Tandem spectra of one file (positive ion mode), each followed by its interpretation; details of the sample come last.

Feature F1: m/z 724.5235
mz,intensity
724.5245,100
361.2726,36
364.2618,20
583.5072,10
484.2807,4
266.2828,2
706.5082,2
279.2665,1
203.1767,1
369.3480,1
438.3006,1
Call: A weak lead: PE O-36:5, C41H74NO7P, [M+H]+. (p = 0.59). Observed at 403 s.
Assigned peaks: 266.2828: C18H36N+ | 361.2726: C23H37O3+ | 484.2807: C25H43NO6P+ | 583.5072: C39H67O3+ | 724.5245: precursor

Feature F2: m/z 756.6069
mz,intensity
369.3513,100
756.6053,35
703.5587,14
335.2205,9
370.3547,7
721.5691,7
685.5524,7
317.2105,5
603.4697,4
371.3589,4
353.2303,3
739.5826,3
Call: [M+NH4]+ of C47H78O6; best candidate, uncertain: CCCCCC(O)C=CC1C(O)CC(O)C1CC(=O)CCCCC(=O)OC1CCC2(C)C(=CCC3C2CCC2(C)C(C(C)CCCC(C)C)CCC32)C1. Class: Steroids and steroid derivatives. (p = 0.56). Observed at 412 s.
Candidates for C47H78O6 [M+NH4]+, with the chance of each: CCCCCC(O)C=CC1C(O)CC(O)C1CC(=O)CCCCC(=O)OC1CCC2(C)C(=CCC3C2CCC2(C)C(C(C)CCCC(C)C)CCC32)C1: 56% | CCCCCC(O)C=CC1OC(O)CC(O)C1CC=CCCCC(=O)OC1CCC2(C)C(=CCC3C2CCC2(C)C(C(C)CCCC(C)C)CCC32)C1: 25% | something else: 19%
Assigned peaks: 317.2105: C20H29O3+ | 335.2205: C20H31O4+ | 369.3513: C27H45+ | 685.5524: C47H73O3+ | 756.6053: precursor

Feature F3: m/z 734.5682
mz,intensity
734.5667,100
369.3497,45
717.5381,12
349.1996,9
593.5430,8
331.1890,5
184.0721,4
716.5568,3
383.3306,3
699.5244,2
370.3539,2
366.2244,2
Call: Ranked ion formulas (unconfirmed): C42H76N3O7+ (96% of fragment height). Observed at 452 s.

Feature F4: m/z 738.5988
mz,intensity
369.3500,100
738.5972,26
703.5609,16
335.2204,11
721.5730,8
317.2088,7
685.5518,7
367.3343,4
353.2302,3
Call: Tentatively CCCCCC(O)C=CC1C(O)CC(=O)C1CC=CCCCC(=O)OC1CCC2(C)C(=CCC3C2CCC2(C)C(C(C)CCCC(C)C)CCC32)C1 or a related isomer (C47H76O5, [M+NH4]+). Class: Steroids and steroid derivatives. (p = 0.51). Observed at 442 s.
Candidates for C47H76O5 [M+NH4]+, with the chance of each: CCCCCC(O)C=CC1C(O)CC(=O)C1CC=CCCCC(=O)OC1CCC2(C)C(=CCC3C2CCC2(C)C(C(C)CCCC(C)C)CCC32)C1: 30% | something else: 70%
Assigned peaks: 317.2088: C20H29O3+ | 335.2204: C20H31O4+ | 369.3500: C27H45+ | 685.5518: C47H73O3+ | 703.5609: C47H75O4+ | 721.5730: C47H77O5+ | 738.5972: precursor

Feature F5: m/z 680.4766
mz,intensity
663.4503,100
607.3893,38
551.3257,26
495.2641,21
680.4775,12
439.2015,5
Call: [M+NH4]+ of C42H63O4P; probably Tris(2,4-di-tert-butylphenyl)phosphate, CC(C)(C)c1ccc(OP(=O)(Oc2ccc(C(C)(C)C)cc2C(C)(C)C)Oc2ccc(C(C)(C)C)cc2C(C)(C)C)c(C(C)(C)C)c1 or a near isomer. Class: Organic phosphoric acids and derivatives. (p = 0.78). Observed at 456 s.
Candidates for C42H63O4P [M+NH4]+, with the chance of each: Tris(2,4-di-tert-butylphenyl)phosphate, CC(C)(C)c1ccc(OP(=O)(Oc2ccc(C(C)(C)C)cc2C(C)(C)C)Oc2ccc(C(C)(C)C)cc2C(C)(C)C)c(C(C)(C)C)c1: 36% | tris(3,5-ditert-butylphenyl) phosphate, CC(C)(C)c1cc(OP(=O)(Oc2cc(C(C)(C)C)cc(C(C)(C)C)c2)Oc2cc(C(C)(C)C)cc(C(C)(C)C)c2)cc(C(C)(C)C)c1: 4% | something else: 60%
Assigned peaks: 439.2015: C26H32O4P+ | 495.2641: C30H40O4P+ | 551.3257: C34H48O4P+ | 607.3893: C38H56O4P+ | 663.4503: C42H64O4P+ | 680.4775: precursor

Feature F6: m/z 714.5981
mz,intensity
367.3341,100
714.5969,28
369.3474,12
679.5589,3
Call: Ion formula probably C45H80NO5+. Class: Steroids and steroid derivatives. This scan alone may not settle the call. (p = 0.70). Observed at 434 s.
Assigned peaks: 367.3341: C27H43+ | 714.5969: precursor

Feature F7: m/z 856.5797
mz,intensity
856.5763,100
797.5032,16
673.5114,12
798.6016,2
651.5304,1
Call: Ion C48H84NNaO8P+, likely [M+Na]+ of C48H84NO8P; structure open. Class: Glycerophospholipids. (p = 0.88). Observed at 407 s.
Assigned peaks: 797.5032: C45H75NaO8P+ | 856.5763: precursor

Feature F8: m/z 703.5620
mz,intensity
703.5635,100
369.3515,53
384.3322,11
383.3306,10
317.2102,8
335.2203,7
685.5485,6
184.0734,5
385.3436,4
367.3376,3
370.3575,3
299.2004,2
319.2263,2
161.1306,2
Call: Ion formula probably C47H75O4+. Class: Steroids and steroid derivatives. (p = 0.85). Observed at 449 s.
Assigned peaks: 299.2004: C20H27O2+ | 317.2102: C20H29O3+ | 335.2203: C20H31O4+ | 367.3376: C27H43+ | 369.3515: C27H45+ | 383.3306: C27H43O+ | 385.3436: C27H45O+ | 703.5635: precursor

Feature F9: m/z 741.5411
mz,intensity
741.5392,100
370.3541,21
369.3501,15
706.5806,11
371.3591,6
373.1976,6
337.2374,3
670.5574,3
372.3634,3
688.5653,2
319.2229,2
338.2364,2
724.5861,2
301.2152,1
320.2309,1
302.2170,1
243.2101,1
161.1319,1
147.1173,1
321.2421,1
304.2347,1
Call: Ion C47H74NaO5+, likely [M+Na]+ of C47H74O5; structure open. Class: Steroids and steroid derivatives. Another ion of the same compound would help confirm this. (p = 0.88). Observed at 450 s.
Assigned peaks: 319.2229: C18H32NaO3+ | 741.5392: precursor

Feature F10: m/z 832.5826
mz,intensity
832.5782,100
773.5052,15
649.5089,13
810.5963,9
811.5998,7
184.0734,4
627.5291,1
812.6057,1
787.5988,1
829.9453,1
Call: Ion C46H84NNaO8P+, likely [M+Na]+ of C46H84NO8P; structure open. Class: Glycerophospholipids. This scan alone may not settle the call. (p = 0.73). Observed at 414 s.
Assigned peaks: 773.5052: C43H75NaO8P+ | 832.5782: precursor

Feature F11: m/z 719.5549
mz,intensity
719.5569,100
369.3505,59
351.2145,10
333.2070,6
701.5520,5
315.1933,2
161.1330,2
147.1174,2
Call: Ion C47H75O5+, likely [M+H]+ of C47H74O5; structure open. Class: Steroids and steroid derivatives. (p = 0.86). Observed at 449 s.
Assigned peaks: 333.2070: C20H29O4+ | 351.2145: C20H31O5+ | 369.3505: C27H45+ | 701.5520: C47H73O4+ | 719.5569: precursor

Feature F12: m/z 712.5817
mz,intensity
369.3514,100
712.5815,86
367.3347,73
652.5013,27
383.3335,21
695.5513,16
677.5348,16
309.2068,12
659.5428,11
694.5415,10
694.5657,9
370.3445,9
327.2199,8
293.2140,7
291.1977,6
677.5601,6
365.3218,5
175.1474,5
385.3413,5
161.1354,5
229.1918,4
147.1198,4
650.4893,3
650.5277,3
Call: Ion C45H78NO5+, likely [M+NH4]+ of C45H74O5; structure open. This scan alone may not settle the call. (p = 0.72). Observed at 429 s.
Candidates for C45H74O5 [M+NH4]+, with the chance of each: CCCCCC(O)C=CC1C(O)CC(O)C1CC=CCC(=O)OC1CCC2(C)C(=CCC3C2CCC2(C)C(C(C)CCCC(C)C)CCC32)C1: 19% | something else: 81%
Assigned peaks: 175.1474: C13H19+ | 309.2068: C18H29O4+ | 365.3218: C27H41+ | 367.3347: C27H43+ | 369.3514: C27H45+ | 383.3335: C27H43O+ | 652.5013: C42H68O5+• | 659.5428: C45H71O3+ | 712.5815: precursor

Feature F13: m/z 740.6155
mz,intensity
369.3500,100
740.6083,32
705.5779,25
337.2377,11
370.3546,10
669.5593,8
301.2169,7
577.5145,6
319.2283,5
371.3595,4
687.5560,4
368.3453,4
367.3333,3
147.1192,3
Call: Ion C47H82NO5+, likely [M+NH4]+ of C47H78O5; structure open. (p = 0.77). Observed at 429 s.
Candidates for C47H78O5 [M+NH4]+, with the chance of each: CCCCCC(O)C=CC1C(O)CC(=O)C1CCCCCCC(=O)OC1CCC2(C)C(=CCC3C2CCC2(C)C(C(C)CCCC(C)C)CCC32)C1: 30% | something else: 70%
Assigned peaks: 301.2169: C20H29O2+ | 319.2283: C20H31O3+ | 337.2377: C20H33O4+ | 369.3500: C27H45+ | 577.5145: C37H69O4+ | 669.5593: C47H73O2+ | 705.5779: C47H77O4+

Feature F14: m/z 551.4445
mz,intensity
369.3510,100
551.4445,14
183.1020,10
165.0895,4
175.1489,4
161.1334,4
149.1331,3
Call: Probably CE 10:3;O, C37H58O3, as [M+H]+. (p = 0.72). Observed at 451 s.
Assigned peaks: 183.1020: C10H15O3+ | 369.3510: C27H45+ | 551.4445: precursor

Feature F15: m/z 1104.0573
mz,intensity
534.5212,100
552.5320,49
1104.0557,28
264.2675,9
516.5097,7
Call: Ion formula probably C70H139N2O6+. Some main peaks are unassigned, so the spectrum may be mixed. Observed at 432 s.

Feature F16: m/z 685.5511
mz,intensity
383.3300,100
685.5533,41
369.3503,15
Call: Ion formula probably C47H73O3+. Another ion of the same compound would help confirm this. (p = 0.82). Observed at 449 s.
Assigned peaks: 369.3503: C27H45+ | 383.3300: C27H43O+ | 685.5533: precursor

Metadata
Sample origin: Rattus norvegicus
Sample: time: 52 weeks of diet; material: plasma; treatment: caloric restriction 40%; feeding state: Fast; method: reversed phase LC-QTOF; genotype: low capacity runner
Title: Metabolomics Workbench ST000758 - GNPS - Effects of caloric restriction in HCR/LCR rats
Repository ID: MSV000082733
